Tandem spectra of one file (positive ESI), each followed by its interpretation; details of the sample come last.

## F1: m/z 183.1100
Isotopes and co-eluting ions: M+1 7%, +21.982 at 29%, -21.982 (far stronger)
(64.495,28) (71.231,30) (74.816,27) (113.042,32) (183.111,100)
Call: Tentative composition C7H16N2NaO2+. A better scan would help confirm this. Some main peaks are unassigned, so the spectrum may be mixed. Retention time: 11.5 min. Energy setting: 35.

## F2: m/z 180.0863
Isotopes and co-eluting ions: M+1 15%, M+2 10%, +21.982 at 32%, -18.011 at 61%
(85.029,100) [C4H5O2+] (107.001,53) (144.065,63) [C6H10NO3+]
Call: Tentative composition C6H14NO5+. Retention time: 11.7 min. Energy setting: 35.
Chance of each structure for C6H13NO5 [M+H]+: Nojirimycin, OCC1NC(O)C(O)C(O)C1O (0.31) | none of these (0.69)

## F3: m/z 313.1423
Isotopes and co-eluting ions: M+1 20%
(91.055,100) [C7H7+] (91.079,2) (149.023,43) [C8H5O3+] (193.133,3)
Call: Likely Benzyl butyl phthalate, CCCCOC(=O)c1ccccc1C(=O)OCc1ccccc1 or a close isomer (C19H20O4, [M+H]+). Likely class: Benzene and substituted derivatives. Retention time: 11.7 min. Energy setting: 35.
Chance of each structure for C19H20O4 [M+H]+: Benzyl butyl phthalate, CCCCOC(=O)c1ccccc1C(=O)OCc1ccccc1 (0.86) | none of these (0.14)

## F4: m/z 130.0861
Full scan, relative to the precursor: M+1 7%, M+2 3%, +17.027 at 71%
(84.045,22) [C4H6NO+] (84.081,100) [C5H10N+] (104.035,4) (130.086,74) [precursor]
Call: Likely formula C6H11NO2 ([M+H]+, ion C6H12NO2+). Likely class: Carboxylic acids and derivatives. Retention time: 11.4 min. Energy setting: 35.

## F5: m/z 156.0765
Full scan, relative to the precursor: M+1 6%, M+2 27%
(64.699,9) (77.501,9) (102.464,9) (110.071,100) [C5H8N3+] (127.170,10) (134.331,9) (156.077,18) [precursor]
Call: Likely formula C6H9N3O2 ([M+H]+, ion C6H10N3O2+). A better scan would help confirm this. Retention time: 11.4 min. Energy setting: 35.
Chance of each structure for C6H9N3O2 [M+H]+: histidine, NC(Cc1c[nH]cn1)C(=O)O (0.29) | none of these (0.71)

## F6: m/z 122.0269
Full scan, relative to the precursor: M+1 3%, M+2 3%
(58.996,38) [C2H3S+] (76.022,100) [C2H6NS+] (86.990,50) [C3H3OS+] (104.071,12) (105.001,38) [C3H5O2S+] (122.027,15) [precursor]
Call: Tentatively Cysteine, NC(CS)C(=O)O (C3H7NO2S, [M+H]+). Likely class: Carboxylic acids and derivatives. Retention time: 11.4 min. Energy setting: 35.
Chance of each structure for C3H7NO2S [M+H]+: Cysteine, NC(CS)C(=O)O (0.57) | none of these (0.43)

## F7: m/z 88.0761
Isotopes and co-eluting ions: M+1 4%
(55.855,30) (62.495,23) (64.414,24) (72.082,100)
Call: The ion is C4H10NO+. A better scan would help confirm this. Retention time: 11.7 min. Energy setting: 35.

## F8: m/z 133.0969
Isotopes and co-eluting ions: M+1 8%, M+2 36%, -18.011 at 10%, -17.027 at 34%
(70.066,100) [C4H8N+] (88.022,12) (93.088,2) (115.087,9) [C5H11N2O+] (116.071,86) [C5H10NO2+]
Call: [M+H]+ of C5H12N2O2, probably Ornithine, NCCCC(N)C(=O)O. Likely class: Carboxylic acids and derivatives. Retention time: 11.6 min. Energy setting: 35.
Chance of each structure for C5H12N2O2 [M+H]+: Ornithine, NCCCC(N)C(=O)O (0.83) | none of these (0.17)

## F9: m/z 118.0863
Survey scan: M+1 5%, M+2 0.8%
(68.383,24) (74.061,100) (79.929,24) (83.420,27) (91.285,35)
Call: The ion is C5H12NO2+. A better scan would help confirm this. Retention time: 11.8 min. Energy setting: 35.

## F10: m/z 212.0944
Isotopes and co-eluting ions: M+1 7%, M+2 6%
(58.066,1) [C3H8N+] (72.081,2) [C4H10N+] (90.092,8) [C4H12NO+] (123.011,5) [C3H7O3S+] (141.021,1) [C3H9O4S+] (168.068,3) [C5H14NO3S+] (212.095,100) [precursor]
Call: The ion is C7H18NO4S+. Likely class: Organic sulfonic acids and derivatives. Retention time: 11.5 min. Energy setting: 35.
Chance of each structure for C7H17NO4S [M+H]+: C[N+](C)(CCO)CCCS(=O)(=O)[O-] (0.30) | none of these (0.70)

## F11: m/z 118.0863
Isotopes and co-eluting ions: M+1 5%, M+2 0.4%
(51.291,15) (60.022,18) (74.060,100) [C3H8NO+] (102.056,28) [C4H8NO2+] (104.264,21) (111.538,21)
Call: The ion is C5H12NO2+. Retention time: 11.4 min. Energy setting: 35.

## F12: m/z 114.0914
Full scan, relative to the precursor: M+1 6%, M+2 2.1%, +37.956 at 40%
(50.928,7) (70.066,100) [C4H8N+] (85.065,9) [C5H9O+] (86.004,7) (88.076,24) [C4H10NO+] (98.097,9) (105.852,8)
Call: Likely formula C6H11NO ([M+H]+, ion C6H12NO+). Retention time: 11.5 min. Energy setting: 35.
Chance of each structure for C6H13NO2 [M+H-H2O]+: 4-(2-Hydroxyethyl)morpholine, OCCN1CCOCC1 (0.10) | none of these (0.90)

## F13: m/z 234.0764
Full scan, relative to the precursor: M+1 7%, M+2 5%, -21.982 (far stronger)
(111.044,6) [C6H7O2+] (112.074,13) [C4H11NNaO+] (144.993,100) [C3H6NaO3S+] (155.070,7) (173.081,16) (217.107,17) (234.075,29) [precursor]
Call: Tentatively C[N+](C)(CCO)CCCS(=O)(=O)[O-] (C7H17NO4S, [M+Na]+). Likely class: Organic sulfonic acids and derivatives. Retention time: 11.4 min. Energy setting: 35.
Chance of each structure for C7H17NO4S [M+Na]+: C[N+](C)(CCO)CCCS(=O)(=O)[O-] (0.59) | none of these (0.41)

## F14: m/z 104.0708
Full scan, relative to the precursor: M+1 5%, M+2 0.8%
(53.032,8) (57.034,23) [C3H5O+] (58.066,13) [C3H8N+] (86.060,100) [C4H8NO+] (104.071,91) [precursor]
Call: Tentatively 3-aminoisobutanoic acid, CC(CN)C(=O)O (C4H9NO2, [M+H]+). Retention time: 11.7 min. Energy setting: 35.
Chance of each structure for C4H9NO2 [M+H]+: 3-aminoisobutanoic acid, CC(CN)C(=O)O (0.62) | none of these (0.38)

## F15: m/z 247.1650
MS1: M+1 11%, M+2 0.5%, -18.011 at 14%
(113.035,1) (124.087,31) [C6H10N3+] (124.122,1) (148.086,3) [C8H10N3+] (167.826,1) (173.128,9) (191.139,2) (203.139,5) (231.283,1) (247.165,100) [precursor]
Call: Tentative composition C12H19N6+. A better scan would help confirm this. Retention time: 11.7 min. Energy setting: 35.

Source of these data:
Organism or sample type: Mus musculus
MS platform: Thermo Q Exactive Orbitrap
Genotype: Akita diabetic dam
Material: maternal serum
Health: diabetic pregnancy (hyperglycemic)
Time: embryonic day 18
Treatment: 13C-glucose infusion of dam for 3 hours
Sample: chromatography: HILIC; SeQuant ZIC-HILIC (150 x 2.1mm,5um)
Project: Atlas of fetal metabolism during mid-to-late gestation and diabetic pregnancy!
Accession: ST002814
